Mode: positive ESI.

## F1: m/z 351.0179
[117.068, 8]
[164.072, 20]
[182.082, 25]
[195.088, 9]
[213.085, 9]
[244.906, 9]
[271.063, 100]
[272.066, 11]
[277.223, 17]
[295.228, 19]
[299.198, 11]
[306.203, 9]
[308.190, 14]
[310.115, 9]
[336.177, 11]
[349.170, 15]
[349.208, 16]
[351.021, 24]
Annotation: Ion formula probably C15H11O8S+. A better scan would help confirm this. RT = 219 s

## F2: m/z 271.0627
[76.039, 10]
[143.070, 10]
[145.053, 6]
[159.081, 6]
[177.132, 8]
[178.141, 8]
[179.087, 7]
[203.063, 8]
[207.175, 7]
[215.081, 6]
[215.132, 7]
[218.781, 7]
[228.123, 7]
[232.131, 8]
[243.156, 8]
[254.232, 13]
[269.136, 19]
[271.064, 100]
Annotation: Ion formula probably C15H11O5+. A better scan would help confirm this. RT = 208 s

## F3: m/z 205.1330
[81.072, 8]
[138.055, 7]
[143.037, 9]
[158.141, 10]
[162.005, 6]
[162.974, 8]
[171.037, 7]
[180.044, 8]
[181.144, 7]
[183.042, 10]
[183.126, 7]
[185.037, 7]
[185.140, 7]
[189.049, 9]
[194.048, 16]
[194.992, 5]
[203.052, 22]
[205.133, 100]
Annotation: Ion formula probably C10H18N2NaO+. A better scan would help confirm this. RT = 212 s

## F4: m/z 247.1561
[95.087, 14] = C7H11+
[99.080, 7] = C6H11O+
[123.116, 8] = C9H15+
[124.087, 7]
[131.091, 8]
[147.116, 25] = C11H15+
[165.131, 7]
[175.111, 21] = C12H15O+ (loss of H8O4)
[177.175, 8]
[193.121, 19] = C12H17O2+ (loss of 3 H2O)
[194.124, 10]
[210.082, 9]
[211.132, 20] = C12H19O3+ (loss of 2 H2O)
[212.117, 8]
[227.135, 7]
[228.908, 8]
[229.145, 100] = C12H21O4+ (loss of H2O)
[237.104, 8]
Annotation: Ion formula probably C12H23O5+. A better scan would help confirm this. RT = 207 s

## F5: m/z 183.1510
[85.065, 4] = C5H9O+ (loss of C5H10N2)
[109.022, 5]
[112.043, 4]
[113.962, 4]
[113.973, 5]
[115.980, 6]
[117.035, 4]
[127.124, 4] = C7H15N2+ (loss of C3H4O)
[136.084, 3]
[137.063, 11]
[143.062, 8]
[149.988, 3]
[156.140, 68] = C9H18NO+ (loss of HCN)
[157.141, 6]
[159.972, 14]
[170.097, 5]
[177.968, 4]
[183.150, 100] = precursor
Annotation: Ion C10H19N2O+, likely [M+H]+ of C10H18N2O; structure open. A better scan would help confirm this. RT = 210 s

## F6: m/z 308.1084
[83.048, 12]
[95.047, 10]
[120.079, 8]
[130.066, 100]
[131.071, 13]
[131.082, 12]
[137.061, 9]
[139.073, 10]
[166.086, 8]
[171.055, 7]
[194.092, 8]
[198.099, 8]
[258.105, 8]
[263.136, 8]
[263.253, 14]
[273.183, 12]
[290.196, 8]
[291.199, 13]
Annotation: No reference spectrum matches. Candidate ion formulas, none certain: C14H18N3O3S+, score 0.09. RT = 216 s

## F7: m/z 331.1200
[107.048, 12] = C7H7O+
[110.071, 10]
[133.065, 10] = C9H9O+
[137.096, 10] = C9H13O+
[145.066, 12] = C10H9O+
[167.058, 8]
[173.053, 12]
[177.131, 11]
[223.108, 8]
[225.092, 31] = C15H13O2+
[267.101, 54] = C17H15O3+ (loss of CH2O2 + H2O)
[271.113, 8]
[285.122, 10]
[295.099, 100] = C18H15O4+ (loss of 2 H2O)
[296.104, 24]
[313.107, 25] = C18H17O5+ (loss of H2O)
[329.193, 11]
[329.237, 9]
Annotation: Ion formula probably C18H19O6+. RT = 212 s

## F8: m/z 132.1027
[86.096, 100] = C5H12N+ (loss of CH2O2)
[87.099, 15]
[90.902, 4]
[99.020, 5]
[120.026, 5]
[122.019, 5]
[132.102, 64] = precursor
Annotation: Tentatively Leucine, CC(C)CC(N)C(=O)O or a related isomer (C6H13NO2, [M+H]+). Likely class: Carboxylic acids and derivatives. A better scan would help confirm this. RT = 221 s.
Possible structures for C6H13NO2 [M+H]+ (probability): Leucine, CC(C)CC(N)C(=O)O 54%; Isoleucine, CCC(C)C(N)C(=O)O 6%; not listed 40%

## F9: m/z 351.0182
[130.064, 7]
[136.075, 7]
[137.055, 10]
[164.073, 9]
[197.132, 6]
[215.070, 9] = C13H11O3+
[236.175, 7]
[243.065, 9] = C14H11O4+
[271.062, 100] = C15H11O5+ (loss of SO3)
[272.071, 15]
[291.198, 7]
[295.233, 9]
[313.211, 6]
[335.192, 7]
[349.156, 8]
[349.197, 7]
[349.253, 7]
[351.021, 32] = precursor
Annotation: Ion formula probably C15H11O8S+. A better scan would help confirm this. RT = 217 s

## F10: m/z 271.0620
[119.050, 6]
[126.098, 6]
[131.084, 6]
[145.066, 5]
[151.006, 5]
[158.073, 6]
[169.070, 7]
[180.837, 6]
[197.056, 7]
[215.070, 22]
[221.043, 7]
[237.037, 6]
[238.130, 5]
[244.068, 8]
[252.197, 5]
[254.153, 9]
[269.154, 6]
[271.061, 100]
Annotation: Ion formula probably C15H11O5+. RT = 205 s

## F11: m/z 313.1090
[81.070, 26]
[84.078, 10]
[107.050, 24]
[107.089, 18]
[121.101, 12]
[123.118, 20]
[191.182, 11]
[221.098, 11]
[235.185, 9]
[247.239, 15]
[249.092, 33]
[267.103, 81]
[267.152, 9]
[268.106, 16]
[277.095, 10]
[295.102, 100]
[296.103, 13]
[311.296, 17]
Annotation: Ion C18H17O5+, likely [M+H]+ of C18H16O5; structure open. RT = 211 s

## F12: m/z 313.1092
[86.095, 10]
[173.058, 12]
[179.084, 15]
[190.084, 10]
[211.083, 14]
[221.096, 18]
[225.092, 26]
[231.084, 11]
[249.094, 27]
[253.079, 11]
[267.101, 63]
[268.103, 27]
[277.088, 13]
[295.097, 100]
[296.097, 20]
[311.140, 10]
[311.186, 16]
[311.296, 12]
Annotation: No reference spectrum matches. Formula: undetermined. Mass differences fit H2O to 295.097, 2 H2O to 277.088, CH2O2 + H2O to 249.094. Low-mass fragments fit 86.095 C5H12N+. RT = 210 s

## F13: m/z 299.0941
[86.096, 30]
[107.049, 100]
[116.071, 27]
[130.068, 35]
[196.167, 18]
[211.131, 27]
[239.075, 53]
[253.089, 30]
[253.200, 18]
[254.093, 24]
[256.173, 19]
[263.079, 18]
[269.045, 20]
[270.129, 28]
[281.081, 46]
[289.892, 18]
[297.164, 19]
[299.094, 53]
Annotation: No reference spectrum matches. Formula: undetermined. Mass differences fit CH2O2 to 253.089, C2H4O2 to 239.075. Low-mass fragments fit 116.071 C5H10NO2+, 86.096 C5H12N+. Commonly read as 86.096 (leucine or isoleucine immonium), though other structures fit. RT = 214 s

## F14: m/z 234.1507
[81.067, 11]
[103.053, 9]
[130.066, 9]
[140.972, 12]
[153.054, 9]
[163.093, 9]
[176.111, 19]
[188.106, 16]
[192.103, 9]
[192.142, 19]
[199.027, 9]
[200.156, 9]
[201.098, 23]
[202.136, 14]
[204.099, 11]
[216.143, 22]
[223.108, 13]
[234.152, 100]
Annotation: The ion is C14H20NO2+. A better scan would help confirm this. RT = 205 s

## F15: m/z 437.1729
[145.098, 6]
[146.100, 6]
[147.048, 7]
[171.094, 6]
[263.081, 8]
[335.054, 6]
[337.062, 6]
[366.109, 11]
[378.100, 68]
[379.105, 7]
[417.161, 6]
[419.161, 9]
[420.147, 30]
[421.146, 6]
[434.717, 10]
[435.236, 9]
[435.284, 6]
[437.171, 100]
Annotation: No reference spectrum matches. Candidate ion formulas, none certain: C24H25N2O6+, score 0.67; C21H29N2O6S+, score 0.16; C19H30N2NaO6S+, score 0.09. If C24H25N2O6+: main product ions: 421.146 C23H21N2O6+, 420.147 C24H22NO6+, 419.161 C24H23N2O5+, 378.100 C21H16NO6+, 335.054 C19H11O6+, 263.081 C16H11N2O2+, 171.094 C11H11N2+, 145.098 C6H13N2O2+. Mass differences fit NH3 to 420.147, H2O to 419.161, C3H9N to 378.100. RT = 214 s

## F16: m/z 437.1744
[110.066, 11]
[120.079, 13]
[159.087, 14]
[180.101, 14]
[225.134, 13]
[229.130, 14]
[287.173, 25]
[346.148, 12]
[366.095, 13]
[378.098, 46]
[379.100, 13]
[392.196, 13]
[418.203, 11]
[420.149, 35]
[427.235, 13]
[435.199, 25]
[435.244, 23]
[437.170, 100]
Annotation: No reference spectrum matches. Formula: undetermined. Mass differences fit NH3 to 420.149, C3H9N to 378.098. RT = 215 s

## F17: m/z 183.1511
[85.063, 6]
[108.954, 5]
[113.964, 9]
[117.038, 9]
[119.074, 6]
[123.052, 5]
[135.955, 6]
[136.059, 7]
[141.961, 4]
[155.074, 10]
[156.139, 66] = C9H18NO+ (loss of HCN)
[157.142, 6]
[166.021, 4]
[175.032, 11]
[176.072, 7]
[183.150, 100] = precursor
Annotation: Ion C10H19N2O+, likely [M+H]+ of C10H18N2O; structure open. A better scan would help confirm this. RT = 211 s

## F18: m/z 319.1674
[126.087, 15]
[148.080, 43]
[166.089, 91]
[194.083, 75] = C10H12NO3+
[195.089, 17]
[199.109, 17] = C9H15N2O3+
[216.102, 13] = C13H14NO2+
[230.118, 16] = C14H16NO2+ (loss of C3H7NO2)
[231.750, 12]
[273.160, 56] = C16H21N2O2+ (loss of CH2O2)
[277.190, 13]
[282.757, 12]
[291.172, 21] = C16H23N2O3+ (loss of CO)
[300.145, 13]
[301.158, 63] = C17H21N2O3+ (loss of H2O)
[311.133, 13]
[317.148, 15]
[319.170, 100] = precursor
Annotation: Ion formula probably C17H23N2O4+. RT = 221 s.
Possible structures for C17H22N2O4 [M+H]+ (probability): CCc1c(Cc2[nH]c(C(=O)O)c(C)c2CC)[nH]c(C(=O)O)c1C 38%; not listed 62%

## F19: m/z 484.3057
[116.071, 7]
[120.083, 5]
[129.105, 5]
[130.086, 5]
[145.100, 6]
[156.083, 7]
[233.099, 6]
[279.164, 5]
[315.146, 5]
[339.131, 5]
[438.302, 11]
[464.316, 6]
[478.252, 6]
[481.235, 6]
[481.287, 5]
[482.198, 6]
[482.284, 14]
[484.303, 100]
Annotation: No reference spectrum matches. Formula: undetermined. Mass differences fit CH2O2 to 438.302. Low-mass fragments fit 116.071 C5H10NO2+. RT = 218 s

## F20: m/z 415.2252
[86.095, 18] = C5H12N+
[114.094, 14]
[137.061, 64] = C8H9O2+
[160.079, 12]
[183.119, 12] = C14H15+
[220.084, 14]
[220.135, 37] = C13H18NO2+
[229.107, 13] = C11H17O5+
[237.163, 62]
[250.143, 20] = C14H20NO3+
[267.172, 29] = C14H23N2O3+
[268.180, 13]
[297.081, 26]
[299.095, 18] = C17H15O5+
[317.117, 13] = C16H17N2O5+ (loss of C7H14)
[367.126, 15]
[413.299, 17]
[415.225, 100] = precursor
Annotation: Ion C23H31N2O5+, likely [M+H]+ of C23H30N2O5; structure open. Likely class: Phenols. A better scan would help confirm this. RT = 205 s.
Possible structures for C23H30N2O5 [M+H]+ (probability): COc1cc(CCC(=O)NCCCCNC(=O)CCc2ccc(O)cc2)ccc1O (in silico) 18%; not listed 82%

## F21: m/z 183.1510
[84.047, 5]
[97.967, 11]
[97.990, 5]
[107.091, 5]
[113.965, 5]
[134.930, 4]
[141.960, 11]
[143.961, 4]
[144.027, 4]
[154.048, 9]
[156.093, 6]
[156.139, 100] = C9H18NO+ (loss of HCN)
[157.138, 6]
[160.967, 4]
[161.018, 5]
[165.103, 4]
[172.069, 5]
[183.150, 76] = precursor
Annotation: Ion C10H19N2O+, likely [M+H]+ of C10H18N2O; structure open. A better scan would help confirm this. RT = 212 s

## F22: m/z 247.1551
[107.055, 10]
[119.085, 23] = C9H11+
[147.117, 35] = C11H15+
[157.102, 11] = C12H13+ (loss of H10O5)
[161.137, 9]
[165.058, 15]
[165.131, 18]
[172.039, 9]
[175.111, 11] = C12H15O+ (loss of H8O4)
[186.128, 9]
[193.125, 20] = C12H17O2+ (loss of 3 H2O)
[201.173, 9]
[211.135, 23] = C12H19O3+ (loss of 2 H2O)
[213.147, 11]
[222.136, 9]
[229.144, 100] = C12H21O4+ (loss of H2O)
[230.120, 10]
[230.150, 26]
Annotation: Ion formula probably C12H23O5+. RT = 207 s

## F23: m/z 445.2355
[86.094, 1]
[120.080, 1]
[122.041, 1]
[130.126, 1]
[137.061, 27] = C8H9O2+
[138.065, 2]
[179.071, 3] = C10H11O3+
[206.123, 1]
[229.157, 2]
[249.165, 2] = C19H21+
[250.146, 37] = C14H20NO3+
[251.150, 5]
[267.173, 32]
[268.178, 6]
[269.177, 1]
[295.208, 1]
[443.252, 3]
[445.235, 100] = precursor
Annotation: Tentatively JBIR-94, COc1cc(CCC(=O)NCCCCNC(=O)CCc2ccc(O)c(OC)c2)ccc1O (C24H32N2O6, [M+H]+). Likely class: Phenols. RT = 208 s.
Possible structures for C24H32N2O6 [M+H]+ (probability): JBIR-94, COc1cc(CCC(=O)NCCCCNC(=O)CCc2ccc(O)c(OC)c2)ccc1O 66%; not listed 34%

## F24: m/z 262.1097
[95.087, 7] = C7H11+
[115.998, 8] = C3H2NO4+
[155.079, 8]
[156.081, 11] = C11H10N+
[159.087, 7]
[169.097, 8]
[172.074, 7]
[176.145, 6]
[187.111, 7] = C13H15O+ (loss of CHNO3)
[195.105, 7]
[216.103, 100] = C13H14NO2+ (loss of CH2O2)
[217.141, 6]
[221.113, 8]
[229.160, 6]
[230.151, 10]
[235.151, 7]
[241.067, 6]
[243.127, 15]
Annotation: Ion formula probably C14H16NO4+. RT = 217 s

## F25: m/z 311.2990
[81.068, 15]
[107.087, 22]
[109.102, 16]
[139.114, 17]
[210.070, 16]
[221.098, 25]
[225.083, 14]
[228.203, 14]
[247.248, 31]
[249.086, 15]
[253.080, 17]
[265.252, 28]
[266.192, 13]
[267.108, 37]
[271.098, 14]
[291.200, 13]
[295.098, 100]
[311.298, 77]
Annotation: Ion formula probably C20H39O2+. A better scan would help confirm this. Some main peaks are unassigned, so the spectrum may be mixed. RT = 208 s

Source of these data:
Sample origin: Mus musculus
Instrument: maXis
Health: CD8KO
Time: 11 months
Antibiotics: none
Treatment: normal chow diet
Method: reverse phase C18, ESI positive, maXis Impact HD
Material: feces
Strain: C57Bl/6
Genotype: Cd8a knockout
Extract: ethanol-water (9:1)
Data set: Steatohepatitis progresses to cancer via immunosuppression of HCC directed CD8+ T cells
